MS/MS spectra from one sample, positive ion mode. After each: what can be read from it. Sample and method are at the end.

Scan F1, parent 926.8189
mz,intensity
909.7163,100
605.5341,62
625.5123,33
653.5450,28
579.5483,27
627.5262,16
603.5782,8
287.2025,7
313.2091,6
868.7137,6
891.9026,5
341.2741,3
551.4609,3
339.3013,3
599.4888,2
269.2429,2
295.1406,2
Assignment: The ion is C59H108NO6+. Retention 1689 s.

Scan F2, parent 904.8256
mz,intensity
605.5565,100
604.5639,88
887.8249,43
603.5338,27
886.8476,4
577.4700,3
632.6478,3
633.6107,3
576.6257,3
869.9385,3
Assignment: Tentative composition C57H108NO6+. What was isolated is the M+2 isotope of that ion. Retention 1695 s.

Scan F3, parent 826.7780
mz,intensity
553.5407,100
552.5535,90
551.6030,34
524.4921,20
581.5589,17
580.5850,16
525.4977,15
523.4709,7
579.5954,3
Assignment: Tentative composition C51H102NO6+. What was isolated is the M+2 isotope of that ion. Retention 1698 s.

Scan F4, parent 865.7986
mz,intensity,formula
566.5192,100,
592.5423,89,
578.5400,86,
577.5327,51,C36H69N2O3+
565.5685,51,C36H73N2O2+
591.5326,40,C33H71N2O6+
848.7626,21,
564.5328,12,
606.5627,6,
563.5368,6,
594.5409,6,
538.5074,6,
550.5037,4,
605.5814,4,
593.5356,4,
620.6109,4,
579.6633,3,
537.4999,3,
Assignment: Tentative composition C53H105N2O6+. A better scan would help confirm this. Estimated probability 0.77. Retention 1701 s.

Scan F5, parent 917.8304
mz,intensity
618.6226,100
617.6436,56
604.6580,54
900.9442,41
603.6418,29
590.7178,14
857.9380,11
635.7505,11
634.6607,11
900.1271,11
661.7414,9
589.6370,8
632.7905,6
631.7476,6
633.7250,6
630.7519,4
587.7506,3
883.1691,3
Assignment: Tentative composition C57H109N2O6+. This ion alone may not settle the call. Retention 1703 s.

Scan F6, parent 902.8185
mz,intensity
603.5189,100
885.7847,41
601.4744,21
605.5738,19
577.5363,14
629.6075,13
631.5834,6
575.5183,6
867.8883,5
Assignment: The ion is C57H108NO6+. A better scan would help confirm this. Retention 1700 s.

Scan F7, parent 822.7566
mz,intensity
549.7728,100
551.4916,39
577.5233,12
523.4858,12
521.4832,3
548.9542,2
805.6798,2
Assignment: Tentative composition C51H100NO6+. Some main peaks are unassigned, so the spectrum may be mixed. Retention 1675 s.

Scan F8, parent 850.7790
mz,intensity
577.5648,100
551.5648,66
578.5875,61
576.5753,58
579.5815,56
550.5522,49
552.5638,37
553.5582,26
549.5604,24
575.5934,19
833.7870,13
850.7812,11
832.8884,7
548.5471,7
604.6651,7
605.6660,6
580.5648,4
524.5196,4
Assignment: The ion is C53H102NO6+. What was isolated is the M+2 isotope of that ion. Retention 1678 s.

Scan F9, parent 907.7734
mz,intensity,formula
625.6270,100,C42H82NaO+
626.2673,63,
603.6494,26,
597.5907,7,
653.6390,7,
622.6064,3,
650.5937,2,
Assignment: Likely formula C57H104O6 ([M+Na]+, ion C57H104NaO6+). Likely class: Glycerolipids. A better scan would help confirm this. Estimated probability 0.91. Retention 1692 s.

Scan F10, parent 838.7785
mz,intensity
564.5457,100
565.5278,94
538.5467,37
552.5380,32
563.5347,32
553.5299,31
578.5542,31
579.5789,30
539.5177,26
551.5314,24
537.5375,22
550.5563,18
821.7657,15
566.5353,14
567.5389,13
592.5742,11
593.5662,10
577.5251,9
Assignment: The ion is C52H102NO6+. What was isolated is the M+2 isotope of that ion. Retention 1685 s.

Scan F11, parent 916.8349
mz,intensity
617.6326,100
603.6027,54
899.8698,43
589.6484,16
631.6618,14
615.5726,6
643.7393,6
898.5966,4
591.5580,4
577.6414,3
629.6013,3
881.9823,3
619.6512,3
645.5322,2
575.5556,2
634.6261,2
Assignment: Tentative composition C58H110NO6+. Retention 1709 s.

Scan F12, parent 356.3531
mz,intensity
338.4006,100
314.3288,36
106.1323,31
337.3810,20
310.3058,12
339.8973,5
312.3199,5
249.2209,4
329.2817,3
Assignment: The ion is C22H46NO2+. Some main peaks are unassigned, so the spectrum may be mixed. Retention 1677 s.

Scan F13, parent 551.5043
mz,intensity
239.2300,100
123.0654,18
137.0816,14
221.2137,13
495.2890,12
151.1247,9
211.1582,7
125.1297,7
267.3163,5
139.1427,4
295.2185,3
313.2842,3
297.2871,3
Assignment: Tentative composition C35H67O4+. Retention 1699 s.

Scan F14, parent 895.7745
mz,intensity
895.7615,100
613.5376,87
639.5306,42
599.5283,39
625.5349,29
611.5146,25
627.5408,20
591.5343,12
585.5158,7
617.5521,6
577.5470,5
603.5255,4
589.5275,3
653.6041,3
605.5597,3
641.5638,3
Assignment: The ion is C56H104NaO6+. A better scan would help confirm this. Retention 1709 s.

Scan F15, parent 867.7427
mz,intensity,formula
585.5610,100,
611.5765,75,
599.5731,56,
625.5766,21,C39H77O5+
613.5833,15,
563.5495,13,
597.5565,11,
571.5602,11,
589.5791,10,
577.5816,8,
639.5937,5,C40H79O5+
583.5766,4,
603.6263,3,
Assignment: Likely formula C54H100O6 ([M+Na]+, ion C54H100NaO6+). Likely class: Glycerolipids. A better scan would help confirm this. Estimated probability 0.91. Retention 1682 s.

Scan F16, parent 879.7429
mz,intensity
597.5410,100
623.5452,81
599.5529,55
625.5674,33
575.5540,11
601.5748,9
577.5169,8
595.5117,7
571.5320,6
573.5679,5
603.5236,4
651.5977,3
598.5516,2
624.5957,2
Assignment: Tentative composition C55H100NaO6+. A better scan would help confirm this. Retention 1675 s.

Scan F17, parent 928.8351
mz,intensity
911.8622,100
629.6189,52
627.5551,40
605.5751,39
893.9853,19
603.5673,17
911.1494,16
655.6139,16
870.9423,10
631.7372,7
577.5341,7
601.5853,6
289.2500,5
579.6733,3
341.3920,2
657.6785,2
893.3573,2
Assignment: Tentative composition C59H110NO6+. Retention 1705 s.

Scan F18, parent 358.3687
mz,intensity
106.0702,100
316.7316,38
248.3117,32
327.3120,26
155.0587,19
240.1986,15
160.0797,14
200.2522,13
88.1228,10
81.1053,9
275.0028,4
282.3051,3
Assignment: Tentative composition C22H48NO2+. Some main peaks are unassigned, so the spectrum may be mixed. Retention 1708 s.

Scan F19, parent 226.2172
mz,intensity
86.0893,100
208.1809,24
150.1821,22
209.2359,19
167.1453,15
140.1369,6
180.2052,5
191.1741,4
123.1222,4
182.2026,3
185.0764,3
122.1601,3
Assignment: The ion is C14H28NO+. A better scan would help confirm this. Some main peaks are unassigned, so the spectrum may be mixed. Retention 1688 s.

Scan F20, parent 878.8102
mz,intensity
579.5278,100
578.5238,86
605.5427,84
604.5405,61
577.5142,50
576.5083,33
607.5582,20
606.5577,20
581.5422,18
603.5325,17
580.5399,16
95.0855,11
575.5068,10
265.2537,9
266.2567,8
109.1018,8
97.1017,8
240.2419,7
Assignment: Tentative composition C55H106NO6+. What was isolated is the M+2 isotope of that ion. Retention 1702 s.

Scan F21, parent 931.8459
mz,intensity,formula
871.8599,100,
914.8121,72,
873.8154,20,C56H107NO5+•
913.8347,19,C58H109N2O5+ loss of H2O
607.6224,16,
628.6515,15,
604.6852,9,
580.6347,8,
625.5919,8,
839.7336,8,
606.5146,8,
579.4865,7,
859.6633,7,
658.6264,6,
631.7227,6,
897.0339,6,
608.5818,6,
290.2878,6,
Assignment: Tentative composition C58H111N2O6+. This ion alone may not settle the call. Estimated probability 0.81. Retention 1710 s.

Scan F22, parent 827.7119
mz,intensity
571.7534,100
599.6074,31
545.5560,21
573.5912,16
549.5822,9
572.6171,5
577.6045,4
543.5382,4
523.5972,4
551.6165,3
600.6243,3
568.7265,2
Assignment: Tentative composition C51H96NaO6+. A better scan would help confirm this. Some main peaks are unassigned, so the spectrum may be mixed. Retention 1672 s.

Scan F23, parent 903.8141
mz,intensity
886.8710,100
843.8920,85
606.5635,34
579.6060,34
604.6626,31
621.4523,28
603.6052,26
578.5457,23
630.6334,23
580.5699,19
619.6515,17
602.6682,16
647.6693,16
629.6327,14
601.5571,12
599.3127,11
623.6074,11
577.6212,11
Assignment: Tentative composition C56H107N2O6+. This ion alone may not settle the call. Retention 1685 s.

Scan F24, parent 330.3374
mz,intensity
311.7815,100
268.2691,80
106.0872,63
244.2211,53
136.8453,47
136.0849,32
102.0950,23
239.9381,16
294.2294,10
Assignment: The ion is C20H44NO2+. Some main peaks are unassigned, so the spectrum may be mixed. Retention 1692 s.

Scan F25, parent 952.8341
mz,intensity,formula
935.8093,100,C61H107O6+ loss of NH3
605.5763,42,
653.5786,34,
651.5483,31,
631.5960,14,
679.5836,9,
625.5712,9,
313.2473,5,
917.8821,5,
894.8740,5,
577.5552,5,C38H73O3+
893.7011,2,
295.1857,2,
936.5258,2,
Assignment: Tentative composition C61H110NO6+. Estimated probability 0.86. Retention 1690 s.

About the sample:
Organism or sample type: Homo sapiens
Acquired on: LTQ Orbitrap Velos
Treatment: viral protein N plasmid
Strain: HEK293T
Time: 48 h
Material: cells
Project: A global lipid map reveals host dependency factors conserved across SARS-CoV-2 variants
